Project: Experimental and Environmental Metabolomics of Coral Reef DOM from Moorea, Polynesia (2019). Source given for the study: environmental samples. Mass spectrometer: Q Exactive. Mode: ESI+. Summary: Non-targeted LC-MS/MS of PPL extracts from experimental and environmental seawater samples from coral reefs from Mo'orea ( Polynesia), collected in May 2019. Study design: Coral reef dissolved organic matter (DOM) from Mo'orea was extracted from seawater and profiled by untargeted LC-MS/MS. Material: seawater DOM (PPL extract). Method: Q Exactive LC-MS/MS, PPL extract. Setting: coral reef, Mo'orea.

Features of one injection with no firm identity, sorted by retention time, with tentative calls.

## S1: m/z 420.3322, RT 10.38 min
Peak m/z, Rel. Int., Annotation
81.070, 30, C6H9+
83.086, 12, C6H11+
85.065, 21, C5H9O+
93.070, 19, C7H9+
95.049, 14, C6H7O+
95.086, 34, C7H11+
105.070, 13, C8H9+
107.086, 24, C8H11+
109.101, 23, C8H13+
113.060, 14, C6H9O2+
119.086, 11, C9H11+
121.101, 19, C9H13+
123.080, 12, C8H11O+
123.117, 19, C9H15+
127.076, 17, C7H11O2+
133.065, 19, C9H9O+
133.101, 16, C10H13+
149.096, 11, C10H13O+
151.076, 19, C9H11O2+
153.092, 11, C9H13O2+
163.075, 15, C10H11O2+
165.091, 41, C10H13O2+
167.107, 11, C10H15O2+
199.133, 100, C11H19O3+
275.186, 11, C14H27O5+
293.211, 17, 
311.224, 17, 
375.096, 12, 
ID: C22H46NO6+; most likely C22H42O6 as [M+NH4]+. No structure assigned. This scan alone may not settle the call.

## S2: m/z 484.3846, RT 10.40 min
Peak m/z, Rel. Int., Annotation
85.101, 18, C6H13+
89.060, 100, C4H9O2+
133.086, 66, C6H13O3+
154.123, 4, C9H16NO+
177.112, 16, C8H17O4+
327.202, 19, C14H31O8+
467.358, 9, C24H51O8+ loss of NH3
ID: Tentatively CCCCCCCCCCOCCOCCOCCOCCOCCOCCOCCO or a related isomer (C24H50O8, [M+NH4]+). Likely class: Organooxygen compounds.
Ranked candidates for C24H50O8 [M+NH4]+: CCCCCCCCCCOCCOCCOCCOCCOCCOCCOCCO: 0.65 | something else: 0.35

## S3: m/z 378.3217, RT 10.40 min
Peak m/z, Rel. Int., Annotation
81.070, 4, C6H9+
93.070, 5, C7H9+
95.086, 7, C7H11+
103.076, 5, C5H11O2+
109.101, 14, C8H13+
133.065, 4, C9H9O+
137.096, 4, C9H13O+
145.122, 70, C8H17O2+
161.060, 8, 
199.133, 100, C11H19O3+
211.206, 10, 
243.159, 4, 
285.206, 9, 
ID: C20H44NO5+; most likely C20H40O5 as [M+NH4]+. No structure assigned. This scan alone may not settle the call.
Ranked candidates: 1,6,11,16,21-pentaoxacyclopentacosane, C1CCOCCCCOCCCCOCCCCOCCCCOC1 as [M+NH4]+: 0.48 | 4-[4-[4-[4-(4-aminobutoxy)butoxy]butoxy]butoxy]butan-1-ol, NCCCCOCCCCOCCCCOCCCCOCCCCO as [M+H]+: 0.04 | something else: 0.48

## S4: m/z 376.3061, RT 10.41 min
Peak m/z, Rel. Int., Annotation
81.070, 43, C6H9+
83.086, 13, C6H11+
85.065, 37, C5H9O+
93.070, 17, C7H9+
95.049, 30, C6H7O+
95.086, 51, C7H11+
96.081, 9, 
105.034, 12, C7H5O+
107.086, 13, C8H11+
109.101, 23, C8H13+
113.060, 78, C6H9O2+
115.076, 10, C6H11O2+
123.117, 10, C9H15+
127.076, 48, C7H11O2+
131.071, 14, C6H11O3+
137.096, 31, C9H13O+
137.133, 15, C10H17+
141.091, 11, C8H13O2+
145.086, 27, C7H13O3+
149.096, 9, C10H13O+
155.144, 10, C10H19O+
156.102, 14, C8H14NO2+
237.977, 9, 
249.186, 27, 
250.180, 47, 
267.196, 100, 
281.212, 14, C17H29O3+ loss of C3H13NO2
309.207, 9, 
ID: Best ion formula, uncertain: C20H42NO5+.

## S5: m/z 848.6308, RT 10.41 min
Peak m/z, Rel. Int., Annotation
87.044, 5, C4H7O2+
97.065, 7, C6H9O+
99.081, 7, C6H11O+
101.096, 5, C6H13O+
115.075, 34, C6H11O2+
117.091, 100, C6H13O2+
157.124, 4, 
175.133, 49, C9H19O3+
233.175, 14, C12H25O4+
ID: [M+NH4]+ of C42H86O15, probably CC(O)COC(C)COC(C)COC(C)COC(C)COC(C)COC(C)COC(C)COC(C)COC(C)COC(C)COC(C)COC(C)COC(C)CO.
Ranked candidates for C42H86O15 [M+NH4]+: CC(O)COC(C)COC(C)COC(C)COC(C)COC(C)COC(C)COC(C)COC(C)COC(C)COC(C)COC(C)COC(C)COC(C)CO: 0.78 | something else: 0.22

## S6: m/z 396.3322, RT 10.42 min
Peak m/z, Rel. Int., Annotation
85.101, 18, C6H13+
89.060, 100, C4H9O2+
133.086, 61, C6H13O3+
151.097, 5, C6H15O4+
168.138, 12, C10H18NO+
177.112, 9, C8H17O4+
186.149, 9, C10H20NO2+
195.123, 4, C8H19O5+
239.149, 43, C10H23O6+
379.306, 19, C20H43O6+ loss of NH3
ID: Tentatively 2-[2-[2-[2-(2-decoxyethoxy)ethoxy]ethoxy]ethoxy]ethanol, CCCCCCCCCCOCCOCCOCCOCCOCCO or a related isomer (C20H42O6, [M+NH4]+). Likely class: Organooxygen compounds.
Ranked candidates for C20H42O6 [M+NH4]+: 2-[2-[2-[2-(2-decoxyethoxy)ethoxy]ethoxy]ethoxy]ethanol, CCCCCCCCCCOCCOCCOCCOCCOCCO: 0.50 | CCCCC(C)CCCCOCCOCCOCCOCCOCCO: 0.06 | CCCCCCC(C)CCOCCOCCOCCOCCOCCO: 0.05 | CC(C)CCCCCCCOCCOCCOCCOCCOCCO: 0.04 | CCCCCC(C)CCCOCCOCCOCCOCCOCCO: 0.04 | something else: 0.31

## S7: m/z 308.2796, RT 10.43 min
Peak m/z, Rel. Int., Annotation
85.101, 23, C6H13+
89.060, 100, 
107.070, 5, C4H11O3+
133.086, 29, 
151.097, 73, C6H15O4+
291.253, 19, C16H35O4+ loss of NH3
ID: Tentatively 2-[2-(2-decoxyethoxy)ethoxy]ethanol, CCCCCCCCCCOCCOCCOCCO or a related isomer (C16H34O4, [M+NH4]+). Likely class: Organooxygen compounds.
Ranked candidates for C16H34O4 [M+NH4]+: 2-[2-(2-decoxyethoxy)ethoxy]ethanol, CCCCCCCCCCOCCOCCOCCO: 0.56 | 2-[2-[2-(8-methylnonoxy)ethoxy]ethoxy]ethanol, CC(C)CCCCCCCOCCOCCOCCO: 0.11 | something else: 0.33

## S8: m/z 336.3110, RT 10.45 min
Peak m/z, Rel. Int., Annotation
81.070, 40, C6H9+
83.086, 23, C6H11+
85.101, 21, C6H13+
89.060, 100, 
90.063, 20, 
93.070, 12, C7H9+
95.086, 46, C7H11+
97.101, 18, C7H13+
107.086, 12, C8H11+
109.101, 31, C8H13+
119.086, 11, C9H11+
121.101, 13, C9H13+
123.117, 18, C9H15+
133.086, 32, 
133.101, 20, C10H13+
135.117, 11, C10H15+
147.117, 14, C11H15+
151.097, 31, C6H15O4+
161.133, 13, C12H17+
163.148, 10, C12H19+
175.148, 13, C13H19+
195.123, 9, 
213.185, 72, 
245.226, 48, 
263.237, 46, 
280.264, 39, 
291.256, 15, 
301.217, 11, 
ID: C18H42NO4+; most likely C18H38O4 as [M+NH4]+. No structure assigned.

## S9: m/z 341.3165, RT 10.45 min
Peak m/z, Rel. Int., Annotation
81.070, 48, C6H9+
83.086, 13, C6H11+
93.070, 25, C7H9+
95.086, 41, C7H11+
107.086, 26, C8H11+
109.101, 50, C8H13+
119.086, 12, C9H11+
121.101, 28, C9H13+
123.117, 19, C9H15+
127.112, 10, C8H15O+
131.086, 13, C10H11+
133.101, 30, C10H13+
135.117, 28, C10H15+
137.133, 36, C10H17+
149.133, 14, C11H17+
151.112, 40, C10H15O+
153.128, 11, C10H17O+
163.148, 10, C12H19+
169.122, 30, C10H17O2+
179.071, 19, 
187.133, 16, 
233.226, 37, C17H29+
243.212, 16, 
261.221, 26, 
279.232, 66, 
296.259, 100, C18H34NO2+ loss of C2H7N
296.295, 14, C19H38NO+ loss of CH3NO
323.201, 14, 
ID: Best ion formula, uncertain: C20H41N2O2+. Another ion of the same compound would help confirm this.

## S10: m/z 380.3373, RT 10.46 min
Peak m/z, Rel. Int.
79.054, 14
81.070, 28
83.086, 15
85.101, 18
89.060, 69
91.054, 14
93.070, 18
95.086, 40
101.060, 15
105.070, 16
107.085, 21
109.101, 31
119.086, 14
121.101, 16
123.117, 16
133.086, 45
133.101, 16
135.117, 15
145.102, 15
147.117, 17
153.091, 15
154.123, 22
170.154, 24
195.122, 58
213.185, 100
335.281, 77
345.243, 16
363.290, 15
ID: Mass differences fit C2H7N to 335.281. Small ions: 170.154 C10H20NO+, 154.123 C9H16NO+, 153.091 C9H13O2+, 147.117 C11H15+, 145.102 C11H13+, 135.117 C10H15+, 133.101 C10H13+, 133.086 C6H13O3+, 123.117 C9H15+, 121.101 C9H13+, 119.086 C9H11+, 109.101 C8H13+, 107.085 C8H11+, 105.070 C8H9+, 101.060 C5H9O2+, 95.086 C7H11+, 93.070 C7H9+, 91.054 C7H7+, 89.060 C4H9O2+, 85.101 C6H13+, 83.086 C6H11+, 81.070 C6H9+, 79.054 C6H7+. Often a marker: 133.086 (polyethylene glycol unit), 89.060 (polyethylene glycol unit); isomers are possible.

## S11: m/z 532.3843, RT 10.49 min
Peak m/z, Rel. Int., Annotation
81.070, 16, C6H9+
85.065, 13, C5H9O+
89.060, 100, 
93.070, 19, C7H9+
95.085, 20, C7H11+
105.070, 18, C8H9+
107.086, 25, C8H11+
109.101, 15, C8H13+
119.086, 10, C9H11+
121.065, 30, C8H9O+
121.102, 12, C9H13+
123.081, 13, C8H11O+
131.086, 17, C10H11+
133.065, 16, C9H9O+
133.086, 37, 
135.081, 54, C9H11O+
145.102, 10, C11H13+
145.123, 14, C8H17O2+
147.081, 14, C10H11O+
149.096, 26, C10H13O+
151.076, 18, C9H11O2+
165.092, 24, C10H13O2+
167.107, 19, C10H15O2+
233.190, 15, C16H25O+
277.216, 21, C18H29O2+
305.174, 12, 
403.233, 16, C20H35O8+
515.357, 13, C28H51O8+ loss of NH3
ID: Tentatively CC(C)(C)CC(C)(C)c1ccc(OCCOCCOCCOCCOCCOCCOCCO)cc1 or a related isomer (C28H50O8, [M+NH4]+). Likely class: Benzene and substituted derivatives.
Ranked candidates for C28H50O8 [M+NH4]+: CC(C)(C)CC(C)(C)c1ccc(OCCOCCOCCOCCOCCOCCOCCO)cc1: 0.34 | something else: 0.66

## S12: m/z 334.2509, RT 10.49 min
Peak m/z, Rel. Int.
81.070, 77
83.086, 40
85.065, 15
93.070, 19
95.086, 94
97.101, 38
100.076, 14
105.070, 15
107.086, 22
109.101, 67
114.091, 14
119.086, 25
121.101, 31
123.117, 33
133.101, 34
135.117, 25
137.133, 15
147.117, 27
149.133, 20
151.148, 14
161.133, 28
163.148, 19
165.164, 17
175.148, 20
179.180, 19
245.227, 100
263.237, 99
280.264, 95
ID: Small ions: 165.164 C12H21+, 163.148 C12H19+, 161.133 C12H17+, 151.148 C11H19+, 149.133 C11H17+, 147.117 C11H15+, 137.133 C10H17+, 135.117 C10H15+, 133.101 C10H13+, 123.117 C9H15+, 121.101 C9H13+, 119.086 C9H11+, 114.091 C6H12NO+, 109.101 C8H13+, 107.086 C8H11+, 105.070 C8H9+, 100.076 C5H10NO+, 97.101 C7H13+, 95.086 C7H11+, 93.070 C7H9+, 85.065 C5H9O+, 83.086 C6H11+, 81.070 C6H9+.

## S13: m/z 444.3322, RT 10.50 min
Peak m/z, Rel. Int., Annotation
83.086, 19, C6H11+
89.060, 34, 
93.070, 5, C7H9+
98.984, 9, 
101.096, 21, C6H13O+
121.065, 33, C8H9O+
125.000, 4, 
133.086, 28, 
143.011, 12, 
147.080, 6, C10H11O+
165.091, 23, C10H13O2+
199.073, 100, 
209.117, 10, C12H17O3+
233.190, 9, C16H25O+
277.216, 9, 
299.162, 79, 
315.181, 56, C16H27O6+
399.251, 43, 
427.306, 15, C24H43O6+ loss of NH3
ID: Composition C24H46NO6+; not identified further. Likely class: Benzene and substituted derivatives.

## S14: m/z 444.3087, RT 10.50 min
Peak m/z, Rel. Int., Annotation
83.086, 19, C6H11+
89.060, 34, C4H9O2+
93.070, 6, C7H9+
98.984, 9, H4O4P+
101.096, 20, C6H13O+
121.065, 32, C8H9O+
133.086, 27, C6H13O3+
143.011, 11, C2H8O5P+
147.080, 6, C10H11O+
165.091, 23, C10H13O2+
177.112, 4, C8H17O4+
199.073, 100, C6H16O5P+
209.117, 9, C12H17O3+
233.190, 9, C16H25O+
277.217, 9, C18H29O2+
299.162, 83, C12H28O6P+
311.294, 6, 
315.181, 54, 
399.251, 47, C18H40O7P+ loss of C2H7N
427.306, 16, 
ID: Best ion formula, uncertain: C20H47NO7P+. This scan alone may not settle the call.

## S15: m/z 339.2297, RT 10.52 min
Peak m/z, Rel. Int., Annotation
82.989, 14, H4O3P+
83.086, 7, C6H11+
89.060, 81, C4H9O2+
95.049, 8, C6H7O+
101.096, 19, C6H13O+
107.070, 5, 
109.005, 6, C2H6O3P+
113.060, 6, C6H9O2+
135.021, 9, C4H8O3P+
145.122, 27, C8H17O2+
153.031, 17, C4H10O4P+
163.133, 17, 
171.042, 16, C4H12O5P+
227.105, 100, C8H20O5P+
ID: Best ion formula, uncertain: C16H36O5P+. Likely class: Organooxygen compounds.

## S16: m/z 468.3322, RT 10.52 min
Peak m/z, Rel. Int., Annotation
109.101, 11, C8H13+
127.112, 22, C8H15O+
149.024, 100, C8H5O3+
167.034, 22, C8H7O4+
279.159, 5, C16H23O4+
ID: Best ion formula, uncertain: C26H46NO6+.

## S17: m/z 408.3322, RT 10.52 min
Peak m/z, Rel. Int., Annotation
81.070, 8, C6H9+
85.101, 37, C6H13+
89.060, 9, 
91.054, 4, C7H7+
93.070, 6, C7H9+
95.086, 8, C7H11+
99.044, 6, C5H7O2+
99.117, 7, C7H15+
103.075, 4, C5H11O2+
105.001, 100, 
105.033, 5, C7H5O+
107.085, 7, C8H11+
109.101, 12, C8H13+
119.086, 7, C9H11+
121.101, 6, C9H13+
139.111, 6, C9H15O+
166.975, 10, 
169.195, 6, C12H25+
177.022, 39, 
181.123, 4, C11H17O2+
195.032, 6, 
199.133, 82, C11H19O3+
213.149, 49, C12H21O3+
215.164, 52, C12H23O3+
235.171, 6, 
241.216, 15, 
344.281, 8, C19H38NO4+ loss of C2H8O2
363.222, 33, 
ID: C21H46NO6+; most likely C21H42O6 as [M+NH4]+. No structure assigned. This scan alone may not settle the call.

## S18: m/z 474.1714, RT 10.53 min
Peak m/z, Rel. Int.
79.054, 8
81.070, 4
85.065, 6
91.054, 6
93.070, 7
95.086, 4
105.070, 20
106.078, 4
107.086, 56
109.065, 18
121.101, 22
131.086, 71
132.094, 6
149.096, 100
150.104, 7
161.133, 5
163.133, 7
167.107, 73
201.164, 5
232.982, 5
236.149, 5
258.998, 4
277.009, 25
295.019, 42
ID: Small ions: 167.107 C10H15O2+, 163.133 C8H19O3+, 149.096 C10H13O+, 131.086 C10H11+, 121.101 C9H13+, 109.065 C7H9O+, 107.086 C8H11+, 105.070 C8H9+, 93.070 C7H9+, 91.054 C7H7+, 85.065 C5H9O+, 79.054 C6H7+.

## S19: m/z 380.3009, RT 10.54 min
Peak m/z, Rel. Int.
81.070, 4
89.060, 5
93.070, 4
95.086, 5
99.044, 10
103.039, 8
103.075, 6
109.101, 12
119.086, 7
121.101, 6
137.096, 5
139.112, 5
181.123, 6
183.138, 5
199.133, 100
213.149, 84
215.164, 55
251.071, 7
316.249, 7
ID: C19H42NO6+; most likely C19H38O6 as [M+NH4]+. No structure assigned.
